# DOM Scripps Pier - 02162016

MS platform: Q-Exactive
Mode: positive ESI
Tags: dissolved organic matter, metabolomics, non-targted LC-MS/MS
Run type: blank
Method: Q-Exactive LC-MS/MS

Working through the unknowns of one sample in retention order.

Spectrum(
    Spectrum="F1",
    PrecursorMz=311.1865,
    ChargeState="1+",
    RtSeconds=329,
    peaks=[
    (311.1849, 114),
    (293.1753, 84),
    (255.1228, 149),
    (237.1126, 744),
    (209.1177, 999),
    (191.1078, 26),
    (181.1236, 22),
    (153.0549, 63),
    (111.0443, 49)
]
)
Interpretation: Ion C17H27O5+, likely [M+H]+ of C17H26O5; structure open.
Annotated peaks: 311.1849: C17H27O5+ (precursor) | 293.1753: C17H25O4+ | 255.1228: C13H19O5+ | 237.1126: C13H17O4+ | 209.1177: C12H17O3+ | 153.0549: C8H9O3+ | 111.0443: C6H7O2+

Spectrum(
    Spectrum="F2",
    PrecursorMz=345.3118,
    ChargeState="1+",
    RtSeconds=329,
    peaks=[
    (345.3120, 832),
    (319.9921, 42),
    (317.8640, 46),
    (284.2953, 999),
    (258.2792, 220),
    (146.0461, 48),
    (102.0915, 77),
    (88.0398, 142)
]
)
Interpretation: Ranked ion formulas (unconfirmed): C19H41N2O3+, score 0.60. Top candidate: [M+H]+ of C19H40N2O3. If C19H41N2O3+: assigned ions: 284.2953 C18H38NO+, 258.2792 C16H36NO+, 102.0915 C5H12NO+, 88.0398 C3H6NO2+.

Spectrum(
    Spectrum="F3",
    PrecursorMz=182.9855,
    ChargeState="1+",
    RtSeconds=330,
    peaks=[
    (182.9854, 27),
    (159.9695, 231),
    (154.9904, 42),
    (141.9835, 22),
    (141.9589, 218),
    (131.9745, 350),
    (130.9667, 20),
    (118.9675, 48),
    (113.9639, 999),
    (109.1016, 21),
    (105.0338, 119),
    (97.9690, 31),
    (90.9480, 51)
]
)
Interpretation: Reads as inorganic or metal-containing ion.

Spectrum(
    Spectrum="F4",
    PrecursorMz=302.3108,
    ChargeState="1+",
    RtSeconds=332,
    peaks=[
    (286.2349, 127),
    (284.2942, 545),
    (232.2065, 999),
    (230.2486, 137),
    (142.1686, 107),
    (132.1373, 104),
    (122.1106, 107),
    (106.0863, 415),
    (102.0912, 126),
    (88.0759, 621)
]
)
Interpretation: Unknown.

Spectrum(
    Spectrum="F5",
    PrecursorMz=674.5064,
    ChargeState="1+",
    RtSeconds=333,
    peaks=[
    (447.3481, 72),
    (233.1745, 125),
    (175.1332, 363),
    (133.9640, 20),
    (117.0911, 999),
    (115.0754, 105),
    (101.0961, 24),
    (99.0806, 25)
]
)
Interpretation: [M+NH4]+ of C33H68O12, probably PPG (11), CC(O)COC(C)COC(C)COC(C)COC(C)COC(C)COC(C)COC(C)COC(C)COC(C)COC(C)CO. Likely class: Organooxygen compounds.
Ranked candidates for C33H68O12 [M+NH4]+: PPG (11), CC(O)COC(C)COC(C)COC(C)COC(C)COC(C)COC(C)COC(C)COC(C)COC(C)COC(C)CO (0.71) | something else (0.29)
Annotated peaks: 233.1745: C12H25O4+ | 175.1332: C9H19O3+ | 117.0911: C6H13O2+ | 115.0754: C6H11O2+

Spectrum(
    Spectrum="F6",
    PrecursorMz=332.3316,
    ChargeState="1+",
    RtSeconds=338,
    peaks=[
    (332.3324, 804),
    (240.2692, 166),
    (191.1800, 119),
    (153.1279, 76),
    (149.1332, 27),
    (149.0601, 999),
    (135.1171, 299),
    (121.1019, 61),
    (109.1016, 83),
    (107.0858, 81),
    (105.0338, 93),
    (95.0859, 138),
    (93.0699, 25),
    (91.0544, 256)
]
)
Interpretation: Ion formula C23H42N+; adduct and structure open.

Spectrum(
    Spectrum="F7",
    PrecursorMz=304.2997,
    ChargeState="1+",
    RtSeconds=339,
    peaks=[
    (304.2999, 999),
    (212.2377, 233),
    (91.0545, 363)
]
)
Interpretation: [M]+ of C21H38N: Benzododecinium, CCCCCCCCCCCC[N+](C)(C)Cc1ccccc1, or an isomer much like it.
Ranked candidates for C21H38N [M]+: Benzododecinium, CCCCCCCCCCCC[N+](C)(C)Cc1ccccc1 (0.97) | something else (0.03)
Annotated peaks: 304.2999: C21H38N+ (precursor) | 212.2377: C14H30N+ | 91.0545: C7H7+

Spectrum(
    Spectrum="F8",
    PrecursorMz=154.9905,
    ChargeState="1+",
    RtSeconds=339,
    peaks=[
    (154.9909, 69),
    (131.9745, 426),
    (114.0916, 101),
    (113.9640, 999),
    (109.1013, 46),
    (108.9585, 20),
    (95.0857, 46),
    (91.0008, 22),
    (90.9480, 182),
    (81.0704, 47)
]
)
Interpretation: Probably not a sample metabolite as such: iron adduct ion, FeC4H7N2O+.

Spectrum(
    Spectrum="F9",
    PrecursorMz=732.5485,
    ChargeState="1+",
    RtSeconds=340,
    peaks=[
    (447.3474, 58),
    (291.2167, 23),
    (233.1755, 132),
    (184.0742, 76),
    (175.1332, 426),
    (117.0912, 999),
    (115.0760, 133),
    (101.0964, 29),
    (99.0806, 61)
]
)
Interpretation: [M+NH4]+ of C36H74O13, probably PPG (12), CC(O)COC(C)COC(C)COC(C)COC(C)COC(C)COC(C)COC(C)COC(C)COC(C)COC(C)COC(C)CO. Likely class: Organooxygen compounds.
Ranked candidates for C36H74O13 [M+NH4]+: PPG (12), CC(O)COC(C)COC(C)COC(C)COC(C)COC(C)COC(C)COC(C)COC(C)COC(C)COC(C)COC(C)CO (0.88) | something else (0.12)
Annotated peaks: 233.1755: C12H25O4+ | 175.1332: C9H19O3+ | 117.0912: C6H13O2+ | 115.0760: C6H11O2+ | 99.0806: C6H11O+

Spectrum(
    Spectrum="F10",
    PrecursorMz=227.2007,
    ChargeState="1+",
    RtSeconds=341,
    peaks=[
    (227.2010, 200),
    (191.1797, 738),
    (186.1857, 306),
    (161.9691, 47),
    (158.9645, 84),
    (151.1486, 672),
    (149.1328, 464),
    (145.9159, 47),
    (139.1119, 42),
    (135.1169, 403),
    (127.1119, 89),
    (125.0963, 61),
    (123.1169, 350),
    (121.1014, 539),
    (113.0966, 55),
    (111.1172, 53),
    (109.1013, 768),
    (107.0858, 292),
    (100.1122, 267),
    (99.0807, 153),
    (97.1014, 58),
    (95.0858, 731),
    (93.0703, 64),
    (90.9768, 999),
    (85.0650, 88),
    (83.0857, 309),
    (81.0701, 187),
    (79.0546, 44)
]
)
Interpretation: Ion C14H27O2+, likely [M+H]+ of C14H26O2; structure open.
Annotated peaks: 227.2010: C14H27O2+ (precursor) | 191.1797: C14H23+ | 151.1486: C11H19+ | 149.1328: C11H17+ | 139.1119: C9H15O+ | 127.1119: C8H15O+ | 125.0963: C8H13O+ | 123.1169: C9H15+ | 121.1014: C9H13+ | 113.0966: C7H13O+ | 111.1172: C8H15+ | 109.1013: C8H13+ | 107.0858: C8H11+ | 99.0807: C6H11O+ | 97.1014: C7H13+ | 95.0858: C7H11+ | 93.0703: C7H9+ | 85.0650: C5H9O+ | 83.0857: C6H11+ | 81.0701: C6H9+ | 79.0546: C6H7+

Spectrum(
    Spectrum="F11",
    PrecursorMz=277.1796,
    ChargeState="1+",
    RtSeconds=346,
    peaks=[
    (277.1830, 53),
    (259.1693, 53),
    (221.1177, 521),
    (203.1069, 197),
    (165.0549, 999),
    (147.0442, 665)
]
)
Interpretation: [M+H]+ of C17H24O3; best candidate, uncertain: 3,5-Di-tert-butyl-4-hydroxycinnamic acid, (E)-, CC(C)(C)c1cc(C=CC(=O)O)cc(C(C)(C)C)c1O. Likely class: Cinnamic acids and derivatives.
Ranked candidates for C17H24O3 [M+H]+: 3,5-Di-tert-butyl-4-hydroxycinnamic acid, (E)-, CC(C)(C)c1cc(C=CC(=O)O)cc(C(C)(C)C)c1O (0.70) | 6,8-ditert-butyl-2-hydroxy-2,3-dihydrochromen-4-one, CC(C)(C)c1cc2c(c(C(C)(C)C)c1)OC(O)CC2=O (0.04) | something else (0.26)
Annotated peaks: 277.1830: C17H25O3+ (precursor) | 259.1693: C17H23O2+ | 221.1177: C13H17O3+ | 203.1069: C13H15O2+ | 165.0549: C9H9O3+ | 147.0442: C9H7O2+

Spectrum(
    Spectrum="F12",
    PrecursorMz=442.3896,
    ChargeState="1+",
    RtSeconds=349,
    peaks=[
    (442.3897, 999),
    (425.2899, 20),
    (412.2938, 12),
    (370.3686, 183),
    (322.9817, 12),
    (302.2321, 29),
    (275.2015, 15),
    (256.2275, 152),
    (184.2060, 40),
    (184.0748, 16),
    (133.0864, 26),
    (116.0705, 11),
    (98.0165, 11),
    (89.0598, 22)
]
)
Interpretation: Ion formula probably C26H52NO4+.
Annotated peaks: 442.3897: C26H52NO4+ (precursor) | 370.3686: C23H48NO2+ | 302.2321: C16H32NO4+ | 256.2275: C15H30NO2+ | 184.2060: C12H26N+ | 116.0705: C5H10NO2+

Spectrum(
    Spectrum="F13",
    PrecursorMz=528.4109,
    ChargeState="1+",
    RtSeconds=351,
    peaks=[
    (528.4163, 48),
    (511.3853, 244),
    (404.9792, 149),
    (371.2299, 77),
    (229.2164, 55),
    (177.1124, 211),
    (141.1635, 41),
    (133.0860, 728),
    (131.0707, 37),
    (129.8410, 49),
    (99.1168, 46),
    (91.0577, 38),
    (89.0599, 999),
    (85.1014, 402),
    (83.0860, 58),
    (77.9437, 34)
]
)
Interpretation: Tentatively CCCCCCCCCCOCCOCCOCCOCCOCCOCCOCCOCCO or a related isomer (C26H54O9, [M+NH4]+). Likely class: Organooxygen compounds.
Ranked candidates for C26H54O9 [M+NH4]+: CCCCCCCCCCOCCOCCOCCOCCOCCOCCOCCOCCO (0.68) | something else (0.32)
Annotated peaks: 528.4163: C26H58NO9+ (precursor) | 511.3853: C26H55O9+ | 371.2299: C16H35O9+ | 229.2164: C14H29O2+ | 177.1124: C8H17O4+ | 141.1635: C10H21+ | 133.0860: C6H13O3+ | 99.1168: C7H15+ | 89.0599: C4H9O2+ | 85.1014: C6H13+ | 83.0860: C6H11+

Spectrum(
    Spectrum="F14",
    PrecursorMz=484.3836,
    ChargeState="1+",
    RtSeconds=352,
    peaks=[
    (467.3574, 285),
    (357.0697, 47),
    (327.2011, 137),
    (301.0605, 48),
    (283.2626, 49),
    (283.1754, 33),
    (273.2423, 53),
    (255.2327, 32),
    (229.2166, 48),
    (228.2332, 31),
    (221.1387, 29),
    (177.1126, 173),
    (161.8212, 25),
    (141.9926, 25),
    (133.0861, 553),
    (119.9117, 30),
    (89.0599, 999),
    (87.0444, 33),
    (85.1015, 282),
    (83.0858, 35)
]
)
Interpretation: Tentatively CCCCCCCCCCOCCOCCOCCOCCOCCOCCOCCO or a related isomer (C24H50O8, [M+NH4]+). Likely class: Organooxygen compounds.
Ranked candidates for C24H50O8 [M+NH4]+: CCCCCCCCCCOCCOCCOCCOCCOCCOCCOCCO (0.64) | something else (0.36)
Annotated peaks: 467.3574: C24H51O8+ | 327.2011: C14H31O8+ | 229.2166: C14H29O2+ | 177.1126: C8H17O4+ | 133.0861: C6H13O3+ | 89.0599: C4H9O2+ | 85.1015: C6H13+

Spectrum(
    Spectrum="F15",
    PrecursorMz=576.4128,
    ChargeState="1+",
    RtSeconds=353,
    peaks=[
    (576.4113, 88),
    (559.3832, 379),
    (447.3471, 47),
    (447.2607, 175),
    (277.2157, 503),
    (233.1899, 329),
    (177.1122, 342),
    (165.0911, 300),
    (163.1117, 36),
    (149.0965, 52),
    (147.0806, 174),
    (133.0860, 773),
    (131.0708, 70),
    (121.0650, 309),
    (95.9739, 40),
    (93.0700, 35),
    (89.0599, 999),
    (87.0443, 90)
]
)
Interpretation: [M+NH4]+ of C30H54O9; best candidate, uncertain: Anapoe-X-114, CC(C)(C)CC(C)(C)c1ccc(OCCOCCOCCOCCOCCOCCOCCOCCO)cc1.
Ranked candidates for C30H54O9 [M+NH4]+: Anapoe-X-114, CC(C)(C)CC(C)(C)c1ccc(OCCOCCOCCOCCOCCOCCOCCOCCO)cc1 (0.52) | CCCCCCCCc1ccc(OCCOCCOCCOCCOCCOCCOCCOCCO)cc1 (0.11) | something else (0.37)
Annotated peaks: 576.4113: C30H58NO9+ (precursor) | 559.3832: C30H55O9+ | 447.3471: C28H47O4+ | 447.2607: C22H39O9+ | 277.2157: C18H29O2+ | 233.1899: C16H25O+ | 177.1122: C8H17O4+ | 165.0911: C10H13O2+ | 149.0965: C10H13O+ | 147.0806: C10H11O+ | 133.0860: C6H13O3+ | 131.0708: C6H11O3+ | 121.0650: C8H9O+ | 89.0599: C4H9O2+ | 87.0443: C4H7O2+

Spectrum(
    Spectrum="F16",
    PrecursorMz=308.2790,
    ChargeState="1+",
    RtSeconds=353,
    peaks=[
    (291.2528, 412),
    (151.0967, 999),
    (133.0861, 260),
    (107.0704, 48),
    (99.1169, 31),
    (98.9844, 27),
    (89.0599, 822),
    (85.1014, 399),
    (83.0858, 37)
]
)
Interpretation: Tentatively 2-[2-(2-decoxyethoxy)ethoxy]ethanol, CCCCCCCCCCOCCOCCOCCO or a related isomer (C16H34O4, [M+NH4]+). Likely class: Organooxygen compounds.
Ranked candidates for C16H34O4 [M+NH4]+: 2-[2-(2-decoxyethoxy)ethoxy]ethanol, CCCCCCCCCCOCCOCCOCCO (0.56) | 2-[2-[2-(8-methylnonoxy)ethoxy]ethoxy]ethanol, CC(C)CCCCCCCOCCOCCOCCO (0.11) | something else (0.33)
Annotated peaks: 291.2528: C16H35O4+ | 151.0967: C6H15O4+ | 107.0704: C4H11O3+ | 85.1014: C6H13+

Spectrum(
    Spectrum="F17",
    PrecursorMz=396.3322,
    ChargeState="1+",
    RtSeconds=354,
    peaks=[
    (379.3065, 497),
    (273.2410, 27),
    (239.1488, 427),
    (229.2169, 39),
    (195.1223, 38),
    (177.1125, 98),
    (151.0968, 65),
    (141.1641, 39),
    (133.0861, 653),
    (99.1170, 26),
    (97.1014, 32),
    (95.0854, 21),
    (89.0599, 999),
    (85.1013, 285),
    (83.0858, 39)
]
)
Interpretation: Tentatively 2-[2-[2-[2-(2-decoxyethoxy)ethoxy]ethoxy]ethoxy]ethanol, CCCCCCCCCCOCCOCCOCCOCCOCCO or a related isomer (C20H42O6, [M+NH4]+). Likely class: Organooxygen compounds.
Ranked candidates for C20H42O6 [M+NH4]+: 2-[2-[2-[2-(2-decoxyethoxy)ethoxy]ethoxy]ethoxy]ethanol, CCCCCCCCCCOCCOCCOCCOCCOCCO (0.56) | CCCCC(C)CCCCOCCOCCOCCOCCOCCO (0.06) | CCCCCC(CCC)COCCOCCOCCOCCOCCO (0.04) | something else (0.34)
Annotated peaks: 379.3065: C20H43O6+ | 239.1488: C10H23O6+ | 177.1125: C8H17O4+ | 151.0968: C6H15O4+ | 133.0861: C6H13O3+ | 89.0599: C4H9O2+ | 85.1013: C6H13+

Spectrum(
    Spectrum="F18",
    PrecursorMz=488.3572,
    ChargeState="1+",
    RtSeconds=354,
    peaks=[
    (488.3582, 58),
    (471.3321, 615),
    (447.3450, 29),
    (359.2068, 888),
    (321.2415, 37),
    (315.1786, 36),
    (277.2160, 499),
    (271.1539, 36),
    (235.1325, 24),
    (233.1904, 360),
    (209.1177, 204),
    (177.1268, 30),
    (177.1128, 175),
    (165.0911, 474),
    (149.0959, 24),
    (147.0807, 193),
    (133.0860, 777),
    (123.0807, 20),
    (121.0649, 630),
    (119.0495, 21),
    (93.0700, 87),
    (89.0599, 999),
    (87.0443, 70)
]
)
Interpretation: [M+NH4]+ of C26H46O7, probably CC(C)(C)CC(C)(C)c1ccc(OCCOCCOCCOCCOCCOCCO)cc1.
Ranked candidates for C26H46O7 [M+NH4]+: CC(C)(C)CC(C)(C)c1ccc(OCCOCCOCCOCCOCCOCCO)cc1 (0.78) | something else (0.22)
Annotated peaks: 488.3582: C26H50NO7+ (precursor) | 471.3321: C26H47O7+ | 359.2068: C18H31O7+ | 233.1904: C16H25O+ | 209.1177: C12H17O3+ | 165.0911: C10H13O2+ | 147.0807: C10H11O+ | 121.0649: C8H9O+ | 93.0700: C7H9+ | 87.0443: C4H7O2+

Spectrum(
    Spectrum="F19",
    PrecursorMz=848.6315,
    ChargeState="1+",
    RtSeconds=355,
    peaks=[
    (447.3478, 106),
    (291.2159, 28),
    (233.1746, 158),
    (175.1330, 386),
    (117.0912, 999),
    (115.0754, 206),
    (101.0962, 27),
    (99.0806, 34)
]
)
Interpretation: [M+NH4]+ of C42H86O15, probably CC(O)COC(C)COC(C)COC(C)COC(C)COC(C)COC(C)COC(C)COC(C)COC(C)COC(C)COC(C)COC(C)COC(C)CO. Likely class: Organooxygen compounds.
Ranked candidates for C42H86O15 [M+NH4]+: CC(O)COC(C)COC(C)COC(C)COC(C)COC(C)COC(C)COC(C)COC(C)COC(C)COC(C)COC(C)COC(C)COC(C)CO (0.78) | something else (0.22)
Annotated peaks: 447.3478: C28H47O4+ | 233.1746: C12H25O4+ | 175.1330: C9H19O3+ | 117.0912: C6H13O2+ | 115.0754: C6H11O2+
